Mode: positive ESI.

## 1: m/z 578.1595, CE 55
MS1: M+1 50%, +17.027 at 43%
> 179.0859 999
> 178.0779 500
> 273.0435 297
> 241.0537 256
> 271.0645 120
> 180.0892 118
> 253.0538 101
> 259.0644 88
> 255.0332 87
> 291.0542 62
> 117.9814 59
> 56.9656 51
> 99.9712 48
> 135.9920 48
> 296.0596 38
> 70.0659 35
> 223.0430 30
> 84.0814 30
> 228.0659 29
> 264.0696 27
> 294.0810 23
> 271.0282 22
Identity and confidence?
Unassigned. Retention time: 8.3 min.

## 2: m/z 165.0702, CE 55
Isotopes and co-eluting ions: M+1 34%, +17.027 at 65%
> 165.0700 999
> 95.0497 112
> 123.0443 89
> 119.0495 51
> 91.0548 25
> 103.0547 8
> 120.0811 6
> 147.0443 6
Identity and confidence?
Composition C13H9+; not identified further. Possibly formed in the source. Retention time: 8.3 min.

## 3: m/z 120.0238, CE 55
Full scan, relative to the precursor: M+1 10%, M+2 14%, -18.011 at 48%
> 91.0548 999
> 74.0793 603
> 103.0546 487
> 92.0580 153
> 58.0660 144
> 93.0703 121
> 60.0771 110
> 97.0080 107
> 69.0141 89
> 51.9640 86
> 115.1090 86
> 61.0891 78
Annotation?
No annotation. Retention time: 8.9 min.

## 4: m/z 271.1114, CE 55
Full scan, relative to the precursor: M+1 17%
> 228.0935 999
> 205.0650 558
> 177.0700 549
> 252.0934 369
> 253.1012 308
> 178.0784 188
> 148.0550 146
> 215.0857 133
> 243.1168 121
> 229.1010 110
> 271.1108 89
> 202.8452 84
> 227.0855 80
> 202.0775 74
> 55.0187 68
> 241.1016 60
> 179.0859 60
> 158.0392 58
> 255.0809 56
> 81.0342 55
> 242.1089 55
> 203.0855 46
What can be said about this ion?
Ion formula probably C20H15O+. Confidence 0.63. Retention time: 8.6 min.
Annotated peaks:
55.0187 C3H3O+
81.0342 C5H5O+
177.0700 C14H9+ (C6H6O lost)
178.0784 C14H10+•
179.0859 C14H11+ (C6H4O lost)
203.0855 C16H11+ (C4H4O lost)
205.0650 C15H9O+ (C5H6 lost)
215.0857 C17H11+ (C3H4O lost)
227.0855 C18H11+ (C2H4O lost)
228.0935 C18H12+•
229.1010 C18H13+ (C2H2O lost)
241.1016 C19H13+ (CH2O lost)
243.1168 C19H15+ (CO lost)
252.0934 C20H12+•
253.1012 C20H13+ (H2O lost)
255.0809 C19H11O+ (CH4 lost)
271.1108 C20H15O+ (precursor)

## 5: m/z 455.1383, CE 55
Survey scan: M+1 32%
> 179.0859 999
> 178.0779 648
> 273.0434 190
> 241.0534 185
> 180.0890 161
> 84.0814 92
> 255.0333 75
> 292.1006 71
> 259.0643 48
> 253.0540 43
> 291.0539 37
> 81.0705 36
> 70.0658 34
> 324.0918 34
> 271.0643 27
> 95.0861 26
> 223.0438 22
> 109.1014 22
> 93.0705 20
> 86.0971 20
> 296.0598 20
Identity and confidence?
Ranked ion formulas (unconfirmed): C22H23N4O5S+ (93% of fragment height). Top candidate: [M+H]+ of C22H22N4O5S. Assuming C22H23N4O5S+: main product ions: 259.0643 C11H15O5S+, 255.0333 C11H11O5S+, 253.0540 C12H13O4S+, 241.0534 C11H13O4S+, 84.0814 C5H10N+. Retention time: 8.8 min.

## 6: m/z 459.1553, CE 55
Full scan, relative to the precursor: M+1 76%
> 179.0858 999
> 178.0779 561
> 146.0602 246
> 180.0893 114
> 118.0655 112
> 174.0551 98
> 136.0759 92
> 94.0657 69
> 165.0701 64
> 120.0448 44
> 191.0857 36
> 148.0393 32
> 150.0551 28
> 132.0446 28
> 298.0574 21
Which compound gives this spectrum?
Small ions: 146.0602 C9H8NO+, 136.0759 C8H10NO+, 118.0655 C8H8N+, 94.0657 C6H8N+. Retention time: 8.7 min.

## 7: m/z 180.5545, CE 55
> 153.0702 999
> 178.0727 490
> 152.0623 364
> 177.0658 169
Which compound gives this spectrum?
Likely multiply charged ion. This ion alone may not settle the call. Confidence 0.90. The spectrum may be mixed. Retention time: 8.5 min.

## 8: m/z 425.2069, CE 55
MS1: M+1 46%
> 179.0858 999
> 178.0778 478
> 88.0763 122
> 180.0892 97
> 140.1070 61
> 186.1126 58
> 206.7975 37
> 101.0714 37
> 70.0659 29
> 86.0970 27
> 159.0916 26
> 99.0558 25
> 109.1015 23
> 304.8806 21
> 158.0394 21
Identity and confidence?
[M+H]+ of C24H28N2O5; a weak lead is CC(=O)N(C)CCCCC(NC(=O)OCC1c2ccccc2-c2ccccc21)C(=O)O or something close to it. Confidence 0.51. Retention time: 8.8 min.
Annotated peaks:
88.0763 C4H10NO+
140.1070 C8H14NO+
178.0778 C14H10+•
179.0858 C14H11+
186.1126 C9H16NO3+

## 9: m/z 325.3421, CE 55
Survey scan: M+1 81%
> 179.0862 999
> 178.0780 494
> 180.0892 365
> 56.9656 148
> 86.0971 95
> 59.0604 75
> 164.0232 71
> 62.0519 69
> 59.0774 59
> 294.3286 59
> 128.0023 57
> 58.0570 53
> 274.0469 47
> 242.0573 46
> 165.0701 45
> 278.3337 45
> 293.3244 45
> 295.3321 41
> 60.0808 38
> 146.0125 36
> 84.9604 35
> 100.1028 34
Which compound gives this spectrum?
Small ions: 86.0971 C5H12N+, 59.0604 C2H7N2+. Retention time: 8.4 min.

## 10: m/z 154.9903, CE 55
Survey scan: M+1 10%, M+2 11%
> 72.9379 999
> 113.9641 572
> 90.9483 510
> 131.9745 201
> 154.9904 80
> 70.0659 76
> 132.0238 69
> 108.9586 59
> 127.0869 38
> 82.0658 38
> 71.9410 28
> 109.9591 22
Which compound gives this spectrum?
Likely inorganic or metal-containing ion. Confidence 0.80. Retention time: 8.6 min.

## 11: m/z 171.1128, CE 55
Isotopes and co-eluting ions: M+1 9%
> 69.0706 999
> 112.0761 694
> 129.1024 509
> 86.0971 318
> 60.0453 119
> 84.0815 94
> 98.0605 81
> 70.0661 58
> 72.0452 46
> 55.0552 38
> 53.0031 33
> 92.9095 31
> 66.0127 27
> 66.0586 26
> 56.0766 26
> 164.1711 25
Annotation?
Likely formula C8H14N2O2 ([M+H]+, ion C8H15N2O2+). Confidence 0.86. Retention time: 8.4 min.
Annotated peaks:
60.0453 C2H6NO+
69.0706 C5H9+
70.0661 C4H8N+
72.0452 C3H6NO+ (C5H9NO lost)
84.0815 C5H10N+ (C3H5NO2 lost)
86.0971 C5H12N+ (C3H3NO2 lost)
98.0605 C5H8NO+ (C3H7NO lost)
112.0761 C6H10NO+ (C2H5NO lost)
129.1024 C6H13N2O+ (C2H2O lost)

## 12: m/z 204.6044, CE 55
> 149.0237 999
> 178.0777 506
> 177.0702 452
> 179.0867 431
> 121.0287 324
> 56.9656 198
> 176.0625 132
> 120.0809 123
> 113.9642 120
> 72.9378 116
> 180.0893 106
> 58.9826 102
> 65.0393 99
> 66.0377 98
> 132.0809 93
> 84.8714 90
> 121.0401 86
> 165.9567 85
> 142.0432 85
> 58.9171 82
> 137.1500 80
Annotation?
Unknown. Retention time: 8.8 min.

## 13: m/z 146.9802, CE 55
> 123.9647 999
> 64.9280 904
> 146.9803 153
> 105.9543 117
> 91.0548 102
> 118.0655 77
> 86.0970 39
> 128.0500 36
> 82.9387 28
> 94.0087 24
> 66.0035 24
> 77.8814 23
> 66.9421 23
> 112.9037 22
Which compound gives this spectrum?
Likely inorganic or metal-containing ion. Confidence 0.80. Retention time: 8.8 min.

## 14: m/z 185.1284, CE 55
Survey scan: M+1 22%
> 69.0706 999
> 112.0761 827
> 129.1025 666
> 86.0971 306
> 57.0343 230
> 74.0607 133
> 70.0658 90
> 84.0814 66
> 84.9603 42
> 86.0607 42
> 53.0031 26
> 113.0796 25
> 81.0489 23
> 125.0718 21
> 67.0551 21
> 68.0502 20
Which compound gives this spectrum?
Likely formula C9H16N2O2 ([M+H]+, ion C9H17N2O2+). Confidence 0.76. Retention time: 8.8 min.
Annotated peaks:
57.0343 C3H5O+
69.0706 C5H9+
70.0658 C4H8N+
74.0607 C3H8NO+
84.0814 C5H10N+
86.0607 C4H8NO+ (C5H9NO lost)
86.0971 C5H12N+ (C4H5NO2 lost)
112.0761 C6H10NO+ (C3H7NO lost)
129.1025 C6H13N2O+ (C3H4O lost)

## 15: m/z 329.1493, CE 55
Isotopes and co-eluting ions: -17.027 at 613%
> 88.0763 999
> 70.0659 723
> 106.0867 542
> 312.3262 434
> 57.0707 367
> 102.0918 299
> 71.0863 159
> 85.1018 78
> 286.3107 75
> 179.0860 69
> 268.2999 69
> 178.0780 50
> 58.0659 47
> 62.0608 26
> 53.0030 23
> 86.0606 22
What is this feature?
Ion formula probably C18H21N2O4+. Confidence 0.51. Retention time: 8.4 min.
Annotated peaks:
57.0707 C4H9+
58.0659 C3H8N+
70.0659 C4H8N+
71.0863 C5H11+
85.1018 C6H13+
88.0763 C4H10NO+
102.0918 C5H12NO+
106.0867 C4H12NO2+
179.0860 C14H11+

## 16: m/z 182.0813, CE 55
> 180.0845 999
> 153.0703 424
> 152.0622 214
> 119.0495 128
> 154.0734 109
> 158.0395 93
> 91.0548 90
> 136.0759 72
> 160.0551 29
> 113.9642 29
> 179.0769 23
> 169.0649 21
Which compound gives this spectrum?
Ion formula probably C9H12NO3+. Some main peaks are unassigned, so the spectrum may be mixed. Retention time: 8.8 min.

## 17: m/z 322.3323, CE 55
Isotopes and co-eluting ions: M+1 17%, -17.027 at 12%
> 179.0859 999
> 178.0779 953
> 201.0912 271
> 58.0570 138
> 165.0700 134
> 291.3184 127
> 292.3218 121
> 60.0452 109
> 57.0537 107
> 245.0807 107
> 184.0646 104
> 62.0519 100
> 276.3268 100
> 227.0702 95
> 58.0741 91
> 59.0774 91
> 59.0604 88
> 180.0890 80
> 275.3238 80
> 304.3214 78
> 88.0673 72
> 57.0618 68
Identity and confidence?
Mass differences fit CH2O to 292.3218, CH2O2 to 276.3268. Small ions: 59.0604 C2H7N2+. Retention time: 8.4 min.

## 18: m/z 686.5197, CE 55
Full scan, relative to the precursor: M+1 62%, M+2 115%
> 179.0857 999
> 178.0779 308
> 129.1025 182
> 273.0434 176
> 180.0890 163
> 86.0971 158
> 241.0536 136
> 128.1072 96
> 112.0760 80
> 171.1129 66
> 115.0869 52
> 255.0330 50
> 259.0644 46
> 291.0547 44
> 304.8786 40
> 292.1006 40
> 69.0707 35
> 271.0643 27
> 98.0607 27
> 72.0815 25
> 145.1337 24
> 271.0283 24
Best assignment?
Small ions: 171.1129 C8H15N2O2+, 129.1025 C6H13N2O+, 128.1072 C7H14NO+, 115.0869 C5H11N2O+, 112.0760 C6H10NO+, 86.0971 C5H12N+. Commonly read as 86.0971 (leucine or isoleucine immonium), though other structures fit. Retention time: 8.5 min.

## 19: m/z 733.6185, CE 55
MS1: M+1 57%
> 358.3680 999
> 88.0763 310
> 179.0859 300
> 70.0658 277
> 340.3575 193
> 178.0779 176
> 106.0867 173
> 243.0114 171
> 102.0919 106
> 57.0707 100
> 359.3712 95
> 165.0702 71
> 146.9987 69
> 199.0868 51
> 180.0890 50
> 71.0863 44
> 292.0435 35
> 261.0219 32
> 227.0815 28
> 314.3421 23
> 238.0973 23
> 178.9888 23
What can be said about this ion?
Small ions: 106.0867 C4H12NO2+, 102.0919 C5H12NO+, 88.0763 C4H10NO+, 70.0658 C4H8N+. Commonly read as 70.0658 (proline immonium), though other structures fit. Retention time: 9.0 min.

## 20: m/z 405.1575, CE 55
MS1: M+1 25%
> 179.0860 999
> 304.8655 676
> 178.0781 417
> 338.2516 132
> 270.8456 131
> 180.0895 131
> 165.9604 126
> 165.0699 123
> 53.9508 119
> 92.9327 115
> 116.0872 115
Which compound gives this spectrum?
Composition C22H26KN2O3+; not identified further. This ion alone may not settle the call. Retention time: 8.4 min.

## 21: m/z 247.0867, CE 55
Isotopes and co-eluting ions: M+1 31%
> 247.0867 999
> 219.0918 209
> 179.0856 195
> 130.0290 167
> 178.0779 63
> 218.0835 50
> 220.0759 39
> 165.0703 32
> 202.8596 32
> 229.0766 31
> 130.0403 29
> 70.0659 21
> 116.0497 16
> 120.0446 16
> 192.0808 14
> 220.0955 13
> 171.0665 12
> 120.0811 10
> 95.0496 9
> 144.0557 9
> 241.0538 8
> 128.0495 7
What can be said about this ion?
Likely formula C16H10N2O ([M+H]+, ion C16H11N2O+). Confidence 0.83. Retention time: 8.7 min.
Annotated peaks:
116.0497 C8H6N+
120.0446 C7H6NO+
165.0703 C13H9+ (C3H2N2O lost)
178.0779 C14H10+•
179.0856 C14H11+ (C2N2O lost)
192.0808 C14H10N+ (C2HNO lost)
219.0918 C15H11N2+ (CO lost)
220.0759 C15H10NO+ (HCN lost)
229.0766 C16H9N2+ (H2O lost)
247.0867 C16H11N2O+ (precursor)
Ranked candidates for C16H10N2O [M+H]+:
0.11 O=C1C(=C2C=Nc3ccccc32)Nc2ccccc21 (in silico)
0.05 2-(1H-indol-2-yl)indol-3-one, O=C1C(c2cc3ccccc3[nH]2)=Nc2ccccc21
0.04 2-(3-phenyl-1,2-oxazol-5-yl)benzonitrile, N#Cc1ccccc1-c1cc(-c2ccccc2)no1
0.80 other

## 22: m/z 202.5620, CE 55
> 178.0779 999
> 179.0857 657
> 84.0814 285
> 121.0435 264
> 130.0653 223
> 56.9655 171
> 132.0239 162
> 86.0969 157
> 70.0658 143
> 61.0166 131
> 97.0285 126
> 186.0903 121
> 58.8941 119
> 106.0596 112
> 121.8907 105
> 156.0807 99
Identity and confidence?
Unknown. Retention time: 8.3 min.

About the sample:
Organism or sample type: Bacteroides thetaiotaomicron
Mass spectrometer: Thermo Q-Exactive HF
Method: Fmoc-derivatization-LC-HRMS
Time: 24 h
Material: microbial cells
Treatment: 13C-labelled inulin tracer
Strain: ATCC 29148
Dataset: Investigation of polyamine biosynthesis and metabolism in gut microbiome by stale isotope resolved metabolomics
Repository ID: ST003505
